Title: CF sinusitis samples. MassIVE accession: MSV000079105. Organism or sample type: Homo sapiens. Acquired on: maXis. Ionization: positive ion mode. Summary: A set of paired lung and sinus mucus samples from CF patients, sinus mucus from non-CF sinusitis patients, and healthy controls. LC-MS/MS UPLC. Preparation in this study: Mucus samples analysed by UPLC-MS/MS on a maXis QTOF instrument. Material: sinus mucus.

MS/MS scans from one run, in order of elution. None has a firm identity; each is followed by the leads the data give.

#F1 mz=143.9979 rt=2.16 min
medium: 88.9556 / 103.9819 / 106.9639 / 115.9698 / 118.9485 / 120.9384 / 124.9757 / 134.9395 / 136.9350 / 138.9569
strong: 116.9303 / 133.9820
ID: Reads as inorganic or metal-containing ion. Estimated probability 0.80.

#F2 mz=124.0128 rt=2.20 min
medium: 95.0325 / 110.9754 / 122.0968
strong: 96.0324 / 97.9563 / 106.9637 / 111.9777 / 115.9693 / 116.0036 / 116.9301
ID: Reads as inorganic or metal-containing ion. Estimated probability 0.65.

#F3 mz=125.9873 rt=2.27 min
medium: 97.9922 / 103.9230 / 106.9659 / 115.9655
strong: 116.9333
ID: Reads as inorganic or metal-containing ion. Estimated probability 0.65.

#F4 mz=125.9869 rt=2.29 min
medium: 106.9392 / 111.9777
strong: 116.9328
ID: Reads as inorganic or metal-containing ion. A better scan would help confirm this. Estimated probability 0.77.

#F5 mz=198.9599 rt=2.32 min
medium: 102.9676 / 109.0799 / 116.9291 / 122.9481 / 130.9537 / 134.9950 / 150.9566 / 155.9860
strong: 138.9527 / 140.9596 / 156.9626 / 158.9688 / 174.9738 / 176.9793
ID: Reads as inorganic or metal-containing ion. Estimated probability 0.80.

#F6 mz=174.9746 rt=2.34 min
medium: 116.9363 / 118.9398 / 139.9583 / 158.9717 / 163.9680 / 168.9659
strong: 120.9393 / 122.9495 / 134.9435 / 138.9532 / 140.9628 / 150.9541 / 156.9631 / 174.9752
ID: Tentative composition C2H7O5S2+. Some main peaks are unassigned, so the spectrum may be mixed.

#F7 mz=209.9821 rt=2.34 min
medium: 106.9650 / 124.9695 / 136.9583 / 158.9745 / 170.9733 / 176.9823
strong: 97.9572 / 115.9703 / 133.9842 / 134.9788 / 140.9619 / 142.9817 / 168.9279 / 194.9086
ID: Reads as inorganic or metal-containing ion. Estimated probability 0.65.

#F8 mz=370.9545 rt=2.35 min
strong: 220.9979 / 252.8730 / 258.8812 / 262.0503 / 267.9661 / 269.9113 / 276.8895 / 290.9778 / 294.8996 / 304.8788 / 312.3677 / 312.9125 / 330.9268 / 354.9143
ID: Reads as inorganic or metal-containing ion. Estimated probability 0.65.

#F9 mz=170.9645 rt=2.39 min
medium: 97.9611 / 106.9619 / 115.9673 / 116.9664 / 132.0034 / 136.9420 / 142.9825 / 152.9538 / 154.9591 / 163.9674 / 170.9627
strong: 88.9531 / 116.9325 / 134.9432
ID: Reads as inorganic or metal-containing ion. Estimated probability 0.80.

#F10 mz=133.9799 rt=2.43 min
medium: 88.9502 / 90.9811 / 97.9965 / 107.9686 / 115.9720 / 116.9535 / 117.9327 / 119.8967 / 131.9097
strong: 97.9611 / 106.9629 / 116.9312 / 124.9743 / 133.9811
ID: Reads as inorganic or metal-containing ion. Estimated probability 0.80.

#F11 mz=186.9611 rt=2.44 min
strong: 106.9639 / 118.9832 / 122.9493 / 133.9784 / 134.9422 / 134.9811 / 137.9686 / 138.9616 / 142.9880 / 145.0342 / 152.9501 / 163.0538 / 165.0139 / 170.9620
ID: Reads as inorganic or metal-containing ion. Estimated probability 0.65.

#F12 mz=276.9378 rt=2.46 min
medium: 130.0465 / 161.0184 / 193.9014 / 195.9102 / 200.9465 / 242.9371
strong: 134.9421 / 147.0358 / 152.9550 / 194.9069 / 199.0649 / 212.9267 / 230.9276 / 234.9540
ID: Reads as inorganic or metal-containing ion. Estimated probability 0.65.

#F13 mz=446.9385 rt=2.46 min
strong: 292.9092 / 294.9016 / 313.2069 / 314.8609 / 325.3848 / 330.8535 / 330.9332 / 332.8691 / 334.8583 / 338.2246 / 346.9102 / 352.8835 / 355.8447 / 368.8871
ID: Reads as inorganic or metal-containing ion. Estimated probability 0.65.

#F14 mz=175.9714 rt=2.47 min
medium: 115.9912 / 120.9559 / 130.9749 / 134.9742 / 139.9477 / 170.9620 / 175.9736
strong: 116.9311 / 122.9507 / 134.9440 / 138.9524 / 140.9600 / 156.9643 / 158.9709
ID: Reads as inorganic or metal-containing ion. Estimated probability 0.65.

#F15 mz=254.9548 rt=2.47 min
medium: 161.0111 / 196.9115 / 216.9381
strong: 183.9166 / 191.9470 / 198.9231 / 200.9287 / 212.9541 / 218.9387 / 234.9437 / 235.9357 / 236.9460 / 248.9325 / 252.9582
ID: Reads as inorganic or metal-containing ion. Estimated probability 0.65.

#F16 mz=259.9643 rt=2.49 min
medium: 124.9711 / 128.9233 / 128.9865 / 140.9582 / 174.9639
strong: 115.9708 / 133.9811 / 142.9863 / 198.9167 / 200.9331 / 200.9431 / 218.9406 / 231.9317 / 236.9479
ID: Reads as inorganic or metal-containing ion. Estimated probability 0.65.

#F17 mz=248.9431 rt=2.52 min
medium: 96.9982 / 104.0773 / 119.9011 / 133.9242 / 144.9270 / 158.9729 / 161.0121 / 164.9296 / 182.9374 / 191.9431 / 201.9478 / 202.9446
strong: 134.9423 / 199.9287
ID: Reads as inorganic or metal-containing ion. Estimated probability 0.65.

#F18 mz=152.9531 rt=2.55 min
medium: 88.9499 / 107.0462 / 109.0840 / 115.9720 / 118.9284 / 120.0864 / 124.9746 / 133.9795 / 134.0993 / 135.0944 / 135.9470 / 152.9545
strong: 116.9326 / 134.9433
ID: Reads as inorganic or metal-containing ion. Estimated probability 0.65.

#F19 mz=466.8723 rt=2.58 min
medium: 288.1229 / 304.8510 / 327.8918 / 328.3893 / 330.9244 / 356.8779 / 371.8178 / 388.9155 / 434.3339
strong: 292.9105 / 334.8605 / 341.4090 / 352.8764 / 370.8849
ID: Reads as inorganic or metal-containing ion. Estimated probability 0.65.

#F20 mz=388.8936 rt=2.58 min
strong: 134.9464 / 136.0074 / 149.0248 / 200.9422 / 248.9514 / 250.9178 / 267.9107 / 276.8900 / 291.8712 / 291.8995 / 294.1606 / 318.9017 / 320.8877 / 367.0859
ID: Reads as inorganic or metal-containing ion. Estimated probability 0.65.

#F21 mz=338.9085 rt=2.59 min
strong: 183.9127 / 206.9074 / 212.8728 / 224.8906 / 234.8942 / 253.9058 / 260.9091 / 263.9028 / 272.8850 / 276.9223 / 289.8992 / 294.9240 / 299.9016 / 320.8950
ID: Reads as inorganic or metal-containing ion. Estimated probability 0.65.

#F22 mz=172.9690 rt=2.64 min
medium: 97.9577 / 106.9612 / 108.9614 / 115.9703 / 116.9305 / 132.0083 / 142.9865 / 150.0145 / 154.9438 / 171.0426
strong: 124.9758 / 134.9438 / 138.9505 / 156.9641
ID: Reads as inorganic or metal-containing ion. Estimated probability 0.65.

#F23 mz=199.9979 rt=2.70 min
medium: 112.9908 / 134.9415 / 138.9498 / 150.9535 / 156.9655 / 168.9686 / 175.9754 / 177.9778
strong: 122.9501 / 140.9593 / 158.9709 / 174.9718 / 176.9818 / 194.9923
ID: Reads as inorganic or metal-containing ion. Estimated probability 0.80.

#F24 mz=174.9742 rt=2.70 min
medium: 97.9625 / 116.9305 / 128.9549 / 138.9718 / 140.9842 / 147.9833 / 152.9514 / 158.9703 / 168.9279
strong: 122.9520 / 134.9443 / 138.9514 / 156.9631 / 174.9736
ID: Reads as inorganic or metal-containing ion. Estimated probability 0.65.

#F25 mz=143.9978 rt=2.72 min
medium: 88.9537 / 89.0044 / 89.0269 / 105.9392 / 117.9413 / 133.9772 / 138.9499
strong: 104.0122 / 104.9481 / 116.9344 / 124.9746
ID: Reads as inorganic or metal-containing ion. Estimated probability 0.65.

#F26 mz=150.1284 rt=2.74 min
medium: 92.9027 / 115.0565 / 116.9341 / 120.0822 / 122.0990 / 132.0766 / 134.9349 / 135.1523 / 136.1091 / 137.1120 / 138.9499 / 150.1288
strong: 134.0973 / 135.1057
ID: The ion is C10H16N+. A better scan would help confirm this.

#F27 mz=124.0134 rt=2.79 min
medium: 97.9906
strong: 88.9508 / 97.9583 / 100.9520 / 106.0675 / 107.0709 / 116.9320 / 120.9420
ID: Reads as inorganic or metal-containing ion. Estimated probability 0.65.

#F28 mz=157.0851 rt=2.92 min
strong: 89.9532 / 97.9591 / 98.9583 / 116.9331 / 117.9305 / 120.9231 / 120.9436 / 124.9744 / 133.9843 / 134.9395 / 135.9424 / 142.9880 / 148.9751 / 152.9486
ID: Tentative composition C6H14NaO3+. The call may need more than this one scan. Some main peaks are unassigned, so the spectrum may be mixed.

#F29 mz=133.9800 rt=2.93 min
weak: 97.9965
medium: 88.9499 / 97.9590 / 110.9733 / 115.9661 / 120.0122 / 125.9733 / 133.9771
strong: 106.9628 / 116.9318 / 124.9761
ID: Reads as inorganic or metal-containing ion. Estimated probability 0.80.
